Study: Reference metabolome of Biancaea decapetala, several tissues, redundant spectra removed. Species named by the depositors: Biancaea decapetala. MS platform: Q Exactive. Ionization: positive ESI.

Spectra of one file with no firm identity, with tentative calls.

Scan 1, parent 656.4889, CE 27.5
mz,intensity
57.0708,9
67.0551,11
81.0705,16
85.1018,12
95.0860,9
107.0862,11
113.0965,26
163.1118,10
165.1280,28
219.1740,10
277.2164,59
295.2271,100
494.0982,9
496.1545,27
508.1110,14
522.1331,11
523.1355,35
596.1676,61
Best ion formula, uncertain: C40H66NO6+.
Peak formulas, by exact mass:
  57.0708: C4H9+
  67.0551: C5H7+
  81.0705: C6H9+
  85.1018: C6H13+
  95.0860: C7H11+
  107.0862: C8H11+
  113.0965: C7H13O+
  163.1118: C11H15O+
  165.1280: C11H17O+
  219.1740: C15H23O+
  277.2164: C18H29O2+
  295.2271: C18H31O3+

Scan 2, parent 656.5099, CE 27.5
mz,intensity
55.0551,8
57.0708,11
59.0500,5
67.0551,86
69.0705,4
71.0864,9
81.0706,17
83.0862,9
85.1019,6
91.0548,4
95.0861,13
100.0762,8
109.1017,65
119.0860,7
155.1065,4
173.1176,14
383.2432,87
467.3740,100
Likely formula C37H66O8 ([M+NH4]+, ion C37H70NO8+). Class: Glycerolipids.
Peak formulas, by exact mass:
  55.0551: C4H7+
  57.0708: C4H9+
  59.0500: C3H7O+
  67.0551: C5H7+
  69.0705: C5H9+
  71.0864: C5H11+
  81.0706: C6H9+
  83.0862: C6H11+
  85.1019: C6H13+
  95.0861: C7H11+
  109.1017: C8H13+
  119.0860: C9H11+
  173.1176: C9H17O3+
  383.2432: C21H35O6+
  467.3740: C28H51O5+ (C9H19NO3 lost)

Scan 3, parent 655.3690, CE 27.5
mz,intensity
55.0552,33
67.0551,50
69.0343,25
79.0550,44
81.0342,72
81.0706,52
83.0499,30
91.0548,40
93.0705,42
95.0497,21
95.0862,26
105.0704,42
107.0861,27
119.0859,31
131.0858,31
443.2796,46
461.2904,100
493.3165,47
Best ion formula, uncertain: C34H55O12+.
Peak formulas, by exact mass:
  55.0552: C4H7+
  67.0551: C5H7+
  69.0343: C4H5O+
  79.0550: C6H7+
  81.0342: C5H5O+
  81.0706: C6H9+
  83.0499: C5H7O+
  91.0548: C7H7+
  93.0705: C7H9+
  95.0497: C6H7O+
  95.0862: C7H11+
  105.0704: C8H9+
  107.0861: C8H11+
  119.0859: C9H11+
  131.0858: C10H11+
  443.2796: C27H39O5+
  461.2904: C27H41O6+ (C7H14O6 lost)
  493.3165: C28H45O7+ (C6H10O5 lost)

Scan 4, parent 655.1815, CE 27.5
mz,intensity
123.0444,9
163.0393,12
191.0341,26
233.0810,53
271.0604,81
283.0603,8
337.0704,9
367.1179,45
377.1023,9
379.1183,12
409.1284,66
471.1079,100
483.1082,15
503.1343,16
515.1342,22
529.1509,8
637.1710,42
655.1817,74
Best ion formula, uncertain: C36H31O12+.
Peak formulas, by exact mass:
  123.0444: C7H7O2+
  163.0393: C9H7O3+
  191.0341: C10H7O4+
  233.0810: C13H13O4+
  271.0604: C15H11O5+
  283.0603: C16H11O5+
  337.0704: C19H13O6+
  367.1179: C21H19O6+
  377.1023: C22H17O6+
  379.1183: C22H19O6+
  409.1284: C23H21O7+
  471.1079: C27H19O8+ (C9H12O4 lost)
  483.1082: C28H19O8+ (C8H12O4 lost)
  503.1343: C28H23O9+ (C8H8O3 lost)
  515.1342: C29H23O9+ (C7H8O3 lost)
  529.1509: C30H25O9+ (C6H6O3 lost)
  637.1710: C36H29O11+ (H2O lost)
  655.1817: precursor

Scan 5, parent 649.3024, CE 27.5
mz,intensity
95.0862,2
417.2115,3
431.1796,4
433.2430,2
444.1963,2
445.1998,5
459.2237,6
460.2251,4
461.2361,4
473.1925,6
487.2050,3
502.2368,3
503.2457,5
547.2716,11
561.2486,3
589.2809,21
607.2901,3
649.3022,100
Mass differences fit C2H4O2 to 589.2809, C6H10O4 to 503.2457. Small ions: 95.0862 C7H11+. No confident formula. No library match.

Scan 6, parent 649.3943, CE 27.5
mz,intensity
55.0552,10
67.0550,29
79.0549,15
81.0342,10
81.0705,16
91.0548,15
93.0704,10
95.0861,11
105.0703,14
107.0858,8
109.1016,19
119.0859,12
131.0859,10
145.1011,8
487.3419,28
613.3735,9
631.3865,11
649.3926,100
Mass differences fit 2 H2O to 613.3735, C6H10O5 to 487.3419. Small ions: 145.1011 C11H13+, 131.0859 C10H11+, 119.0859 C9H11+, 109.1016 C8H13+, 107.0858 C8H11+, 105.0703 C8H9+, 95.0861 C7H11+, 93.0704 C7H9+, 91.0548 C7H7+, 81.0705 C6H9+. Possible markers: 91.0548 (benzyl or tropylium). No confident formula. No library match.

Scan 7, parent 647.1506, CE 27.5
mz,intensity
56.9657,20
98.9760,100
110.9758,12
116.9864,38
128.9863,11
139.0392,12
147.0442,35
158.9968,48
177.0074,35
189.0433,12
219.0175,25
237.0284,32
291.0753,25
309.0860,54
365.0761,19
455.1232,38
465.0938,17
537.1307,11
Small ions: 139.0392 C7H7O3+. No confident formula. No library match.

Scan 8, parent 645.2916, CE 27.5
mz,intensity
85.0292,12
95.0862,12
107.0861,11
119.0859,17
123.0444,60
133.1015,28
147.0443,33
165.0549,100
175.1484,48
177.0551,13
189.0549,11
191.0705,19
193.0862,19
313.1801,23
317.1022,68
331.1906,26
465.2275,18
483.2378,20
Likely formula C34H44O12 ([M+H]+, ion C34H45O12+).
Peak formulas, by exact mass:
  85.0292: C4H5O2+
  95.0862: C7H11+
  107.0861: C8H11+
  119.0859: C9H11+
  123.0444: C7H7O2+
  133.1015: C10H13+
  147.0443: C9H7O2+
  165.0549: C9H9O3+
  175.1484: C13H19+
  177.0551: C10H9O3+
  189.0549: C11H9O3+
  191.0705: C11H11O3+
  193.0862: C11H13O3+
  313.1801: C20H25O3+
  317.1022: C17H17O6+
  331.1906: C20H27O4+
  465.2275: C28H33O6+ (C6H12O6 lost)
  483.2378: C28H35O7+ (C6H10O5 lost)

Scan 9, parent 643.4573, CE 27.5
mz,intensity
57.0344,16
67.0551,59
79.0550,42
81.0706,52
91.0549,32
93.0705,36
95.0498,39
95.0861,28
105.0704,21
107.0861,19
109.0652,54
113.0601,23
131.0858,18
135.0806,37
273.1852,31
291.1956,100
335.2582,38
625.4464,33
Best ion formula, uncertain: C39H63O7+.
Peak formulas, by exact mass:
  57.0344: C3H5O+
  67.0551: C5H7+
  79.0550: C6H7+
  81.0706: C6H9+
  91.0549: C7H7+
  93.0705: C7H9+
  95.0498: C6H7O+
  95.0861: C7H11+
  105.0704: C8H9+
  107.0861: C8H11+
  109.0652: C7H9O+
  113.0601: C6H9O2+
  131.0858: C10H11+
  135.0806: C9H11O+
  273.1852: C18H25O2+
  291.1956: C18H27O3+
  335.2582: C21H35O3+
  625.4464: C39H61O6+ (H2O lost)

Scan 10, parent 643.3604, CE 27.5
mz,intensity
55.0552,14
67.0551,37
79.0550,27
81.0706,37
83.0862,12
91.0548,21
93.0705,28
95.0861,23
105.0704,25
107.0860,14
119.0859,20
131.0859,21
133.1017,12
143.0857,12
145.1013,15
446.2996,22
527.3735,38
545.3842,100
Mass differences fit H3PO4 to 545.3842. Small ions: 145.1013 C11H13+, 143.0857 C11H11+, 133.1017 C10H13+, 131.0859 C10H11+, 119.0859 C9H11+, 107.0860 C8H11+, 105.0704 C8H9+, 95.0861 C7H11+, 93.0705 C7H9+, 91.0548 C7H7+. Possible markers: 91.0548 (benzyl or tropylium). No confident formula. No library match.

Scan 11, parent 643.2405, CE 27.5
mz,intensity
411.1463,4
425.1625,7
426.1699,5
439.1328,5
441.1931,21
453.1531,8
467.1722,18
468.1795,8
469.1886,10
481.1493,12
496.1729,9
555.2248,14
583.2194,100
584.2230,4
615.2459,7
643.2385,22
Best ion formula, uncertain: C34H35N4O9+.
Peak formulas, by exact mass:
  425.1625: C25H21N4O3+
  426.1699: C27H24NO4+
  439.1328: C31H19O3+
  441.1931: C26H25N4O3+
  469.1886: C27H25N4O4+ (C7H10O5 lost)
  481.1493: C26H25O9+ (C8H10N4 lost)
  496.1729: C25H26N3O8+ (C9H9NO lost)
  555.2248: C31H31N4O6+ (C3H4O3 lost)
  583.2194: C32H31N4O7+ (C2H4O2 lost)
  615.2459: C33H35N4O8+ (CO lost)
  643.2385: precursor

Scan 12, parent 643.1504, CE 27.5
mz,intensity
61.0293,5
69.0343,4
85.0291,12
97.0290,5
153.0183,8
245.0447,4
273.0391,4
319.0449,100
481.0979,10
[M+H]+ of C27H30O18; probably Myricetin 3,3'-digalactoside, O=c1c(OC2OC(CO)C(O)C(O)C2O)c(-c2cc(O)c(O)c(OC3OC(CO)C(O)C(O)C3O)c2)oc2cc(O)cc(O)c12 or a near isomer. Class: Flavonoids.
Peak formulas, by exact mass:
  61.0293: C2H5O2+
  69.0343: C4H5O+
  85.0291: C4H5O2+
  97.0290: C5H5O2+
  153.0183: C7H5O4+
  245.0447: C13H9O5+
  273.0391: C14H9O6+
  319.0449: C15H11O8+
  481.0979: C21H21O13+ (C6H10O5 lost)

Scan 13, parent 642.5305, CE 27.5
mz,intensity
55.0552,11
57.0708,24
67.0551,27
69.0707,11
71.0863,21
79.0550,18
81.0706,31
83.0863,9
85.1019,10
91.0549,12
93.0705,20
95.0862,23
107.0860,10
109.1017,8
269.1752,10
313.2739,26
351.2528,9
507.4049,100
Small ions: 109.1017 C8H13+, 107.0860 C8H11+, 95.0862 C7H11+, 93.0705 C7H9+, 91.0549 C7H7+. No confident formula. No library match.

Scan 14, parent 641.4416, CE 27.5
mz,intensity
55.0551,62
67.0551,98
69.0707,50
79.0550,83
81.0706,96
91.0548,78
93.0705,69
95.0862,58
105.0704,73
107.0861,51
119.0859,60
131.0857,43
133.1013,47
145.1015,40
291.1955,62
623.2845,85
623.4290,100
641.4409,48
Small ions: 145.1015 C11H13+, 133.1013 C10H13+, 131.0857 C10H11+, 119.0859 C9H11+, 107.0861 C8H11+, 105.0704 C8H9+, 95.0862 C7H11+, 93.0705 C7H9+, 91.0548 C7H7+. Possible markers: 91.0548 (benzyl or tropylium). No confident formula. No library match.

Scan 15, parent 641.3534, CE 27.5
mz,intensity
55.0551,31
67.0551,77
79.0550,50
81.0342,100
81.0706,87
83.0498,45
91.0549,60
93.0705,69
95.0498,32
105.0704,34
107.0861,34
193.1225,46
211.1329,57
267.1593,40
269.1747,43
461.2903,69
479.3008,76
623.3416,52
Best ion formula, uncertain: C33H53O12+.
Peak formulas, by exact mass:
  55.0551: C4H7+
  67.0551: C5H7+
  79.0550: C6H7+
  81.0342: C5H5O+
  81.0706: C6H9+
  83.0498: C5H7O+
  91.0549: C7H7+
  93.0705: C7H9+
  95.0498: C6H7O+
  105.0704: C8H9+
  107.0861: C8H11+
  193.1225: C12H17O2+
  211.1329: C12H19O3+
  267.1593: C15H23O4+
  269.1747: C15H25O4+
  461.2903: C27H41O6+ (C6H12O6 lost)
  479.3008: C27H43O7+ (C6H10O5 lost)

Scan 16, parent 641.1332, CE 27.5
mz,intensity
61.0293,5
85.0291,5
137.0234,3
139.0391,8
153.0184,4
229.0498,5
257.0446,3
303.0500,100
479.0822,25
Tentatively Nelumboside, O=C(O)C1OC(Oc2c(-c3ccc(O)c(O)c3)oc3cc(O)cc(O)c3c2=O)C(O)C(O)C1OC1OC(CO)C(O)C(O)C1O or a related isomer (C27H28O18, [M+H]+). Class: Flavonoids.
Peak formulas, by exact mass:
  61.0293: C2H5O2+
  85.0291: C4H5O2+
  139.0391: C7H7O3+
  153.0184: C7H5O4+
  229.0498: C13H9O4+
  303.0500: C15H11O7+
  479.0822: C21H19O13+ (C6H10O5 lost)

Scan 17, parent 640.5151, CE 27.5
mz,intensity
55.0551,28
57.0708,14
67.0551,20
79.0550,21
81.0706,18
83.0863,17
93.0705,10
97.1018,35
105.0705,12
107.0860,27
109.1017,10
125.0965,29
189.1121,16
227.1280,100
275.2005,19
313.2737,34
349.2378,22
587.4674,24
Best ion formula, uncertain: C37H70NO7+.
Peak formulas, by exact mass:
  55.0551: C4H7+
  57.0708: C4H9+
  67.0551: C5H7+
  79.0550: C6H7+
  81.0706: C6H9+
  83.0863: C6H11+
  93.0705: C7H9+
  97.1018: C7H13+
  105.0705: C8H9+
  107.0860: C8H11+
  109.1017: C8H13+
  125.0965: C8H13O+
  189.1121: C9H17O4+
  227.1280: C12H19O4+
  275.2005: C18H27O2+
  313.2737: C19H37O3+
  349.2378: C21H33O4+
  587.4674: C37H63O5+ (2 H2O + NH3 lost)

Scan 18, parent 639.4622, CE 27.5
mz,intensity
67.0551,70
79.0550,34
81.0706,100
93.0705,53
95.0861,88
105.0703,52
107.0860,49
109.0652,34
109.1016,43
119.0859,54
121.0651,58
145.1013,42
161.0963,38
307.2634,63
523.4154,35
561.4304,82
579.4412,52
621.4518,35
Best ion formula, uncertain: C40H63O6+.
Peak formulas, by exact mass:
  67.0551: C5H7+
  79.0550: C6H7+
  81.0706: C6H9+
  93.0705: C7H9+
  95.0861: C7H11+
  105.0703: C8H9+
  107.0860: C8H11+
  109.0652: C7H9O+
  109.1016: C8H13+
  119.0859: C9H11+
  121.0651: C8H9O+
  145.1013: C11H13+
  161.0963: C11H13O+
  307.2634: C20H35O2+
  523.4154: C35H55O3+ (C5H8O3 lost)
  561.4304: C38H57O3+ (C2H6O3 lost)
  579.4412: C38H59O4+ (C2H4O2 lost)
  621.4518: C40H61O5+ (H2O lost)

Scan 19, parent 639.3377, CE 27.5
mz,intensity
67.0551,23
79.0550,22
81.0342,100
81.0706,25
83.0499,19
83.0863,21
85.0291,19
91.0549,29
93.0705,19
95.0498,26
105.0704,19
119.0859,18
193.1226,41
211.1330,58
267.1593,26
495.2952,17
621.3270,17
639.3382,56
Best ion formula, uncertain: C33H51O12+.
Peak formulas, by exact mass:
  67.0551: C5H7+
  79.0550: C6H7+
  81.0342: C5H5O+
  81.0706: C6H9+
  83.0499: C5H7O+
  83.0863: C6H11+
  85.0291: C4H5O2+
  91.0549: C7H7+
  93.0705: C7H9+
  95.0498: C6H7O+
  105.0704: C8H9+
  119.0859: C9H11+
  193.1226: C12H17O2+
  211.1330: C12H19O3+
  267.1593: C15H23O4+
  495.2952: C27H43O8+ (C6H8O4 lost)
  621.3270: C33H49O11+ (H2O lost)
  639.3382: precursor

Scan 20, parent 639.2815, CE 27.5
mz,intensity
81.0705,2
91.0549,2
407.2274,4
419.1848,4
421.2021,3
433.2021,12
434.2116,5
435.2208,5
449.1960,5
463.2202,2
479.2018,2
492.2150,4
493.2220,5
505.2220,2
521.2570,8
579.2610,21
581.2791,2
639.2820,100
Best ion formula, uncertain: C36H39N4O7+.
Possible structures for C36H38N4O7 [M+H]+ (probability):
  CCC1=C(C)C2=NC1=CC1=NC3=C(C4=NC(=CC5=NC(=C2)C(C)=C5C)C(C)C4CCC(=O)OC)C(OC)(C(=O)OC)OC(=O)C3=C1C (in silico), p=0.06
  C=CC1=C(C)C2=CC3=NC(=C(C)C3=CO)C=C3NC(=C(CC(=O)OC)C4=NC(=CC1=N2)C(C)=C4C(=O)OC)C(CCC(=O)OC)C3C, p=0.04
  not listed, p=0.90
Peak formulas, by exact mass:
  81.0705: C6H9+
  91.0549: C7H7+
  434.2116: C30H28NO2+
  435.2208: C30H29NO2+•
  449.1960: C27H29O6+ (C9H10N4O lost)
  463.2202: C22H31N4O7+ (C14H8 lost)
  493.2220: C29H33O7+ (C7H6N4 lost)
  505.2220: C30H33O7+ (C6H6N4 lost)
  579.2610: C34H35N4O5+ (C2H4O2 lost)
  639.2820: precursor

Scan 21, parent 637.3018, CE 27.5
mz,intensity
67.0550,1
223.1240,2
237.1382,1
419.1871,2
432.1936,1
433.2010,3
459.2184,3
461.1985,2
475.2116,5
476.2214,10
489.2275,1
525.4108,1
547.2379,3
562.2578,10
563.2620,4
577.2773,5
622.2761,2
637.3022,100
Likely formula C37H40N4O6 ([M+H]+, ion C37H41N4O6+). Class: Tetrapyrroles and derivatives.
Peak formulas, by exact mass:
  67.0550: C5H7+
  223.1240: C15H15N2+
  237.1382: C16H17N2+
  432.1936: C25H26N3O4+
  433.2010: C27H29O5+
  461.1985: C29H25N4O2+ (C8H16O4 lost)
  475.2116: C29H31O6+ (C8H10N4 lost)
  489.2275: C30H33O6+ (C7H8N4 lost)
  547.2379: C35H33NO5+•
  562.2578: C34H34N4O4+•
  637.3022: precursor

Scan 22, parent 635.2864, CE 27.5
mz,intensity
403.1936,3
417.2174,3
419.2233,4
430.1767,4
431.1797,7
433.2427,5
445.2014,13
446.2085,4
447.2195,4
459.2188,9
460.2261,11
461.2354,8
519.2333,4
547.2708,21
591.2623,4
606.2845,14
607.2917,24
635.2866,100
Likely formula C37H38N4O6 ([M+H]+, ion C37H39N4O6+).
Peak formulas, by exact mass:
  417.2174: C26H29N2O3+
  430.1767: C25H24N3O4+
  431.1797: C34H23+
  445.2014: C28H29O5+ (C9H10N4O lost)
  446.2085: C26H28N3O4+ (C11H11NO2 lost)
  447.2195: C29H27N4O+ (C8H12O5 lost)
  461.2354: C30H29N4O+ (C7H10O5 lost)
  547.2708: C34H35N4O3+ (C3H4O3 lost)
  591.2623: C35H35N4O5+ (C2H4O lost)
  606.2845: C36H38N4O5+•
  607.2917: C36H39N4O5+ (CO lost)
  635.2866: precursor

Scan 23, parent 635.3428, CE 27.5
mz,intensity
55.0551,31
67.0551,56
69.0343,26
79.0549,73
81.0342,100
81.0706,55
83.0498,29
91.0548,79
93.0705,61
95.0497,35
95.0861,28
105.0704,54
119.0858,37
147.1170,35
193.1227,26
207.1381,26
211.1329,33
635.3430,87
Best ion formula, uncertain: C34H51O11+.
Peak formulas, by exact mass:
  55.0551: C4H7+
  67.0551: C5H7+
  69.0343: C4H5O+
  79.0549: C6H7+
  81.0342: C5H5O+
  81.0706: C6H9+
  83.0498: C5H7O+
  91.0548: C7H7+
  93.0705: C7H9+
  95.0497: C6H7O+
  95.0861: C7H11+
  105.0704: C8H9+
  119.0858: C9H11+
  147.1170: C11H15+
  193.1227: C12H17O2+
  207.1381: C13H19O2+
  211.1329: C12H19O3+
  635.3430: precursor

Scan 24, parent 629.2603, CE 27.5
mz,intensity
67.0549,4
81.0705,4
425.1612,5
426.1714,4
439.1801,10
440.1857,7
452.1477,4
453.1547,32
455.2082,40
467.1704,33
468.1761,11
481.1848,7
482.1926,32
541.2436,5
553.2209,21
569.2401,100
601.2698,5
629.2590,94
Best ion formula, uncertain: C34H37N4O8+.
Peak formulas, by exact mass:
  81.0705: C6H9+
  439.1801: C31H23N2O+ (C3H14N2O7 lost)
  440.1857: C28H26NO4+ (C6H11N3O4 lost)
  453.1547: C25H25O8+ (C9H12N4 lost)
  467.1704: C26H27O8+ (C8H10N4 lost)
  482.1926: C25H28N3O7+ (C9H9NO lost)
  553.2209: C32H31N3O6+•
  569.2401: C32H33N4O6+ (C2H4O2 lost)
  629.2590: precursor

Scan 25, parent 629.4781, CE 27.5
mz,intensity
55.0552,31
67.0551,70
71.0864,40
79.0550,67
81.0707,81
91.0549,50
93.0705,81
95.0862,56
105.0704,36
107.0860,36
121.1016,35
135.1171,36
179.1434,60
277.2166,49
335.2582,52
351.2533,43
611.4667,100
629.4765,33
Best ion formula, uncertain: C39H65O6+.
Peak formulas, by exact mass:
  55.0552: C4H7+
  67.0551: C5H7+
  71.0864: C5H11+
  79.0550: C6H7+
  81.0707: C6H9+
  91.0549: C7H7+
  93.0705: C7H9+
  95.0862: C7H11+
  105.0704: C8H9+
  107.0860: C8H11+
  121.1016: C9H13+
  135.1171: C10H15+
  179.1434: C12H19O+
  277.2166: C18H29O2+
  335.2582: C21H35O3+
  351.2533: C21H35O4+
  611.4667: C39H63O5+ (H2O lost)
  629.4765: precursor
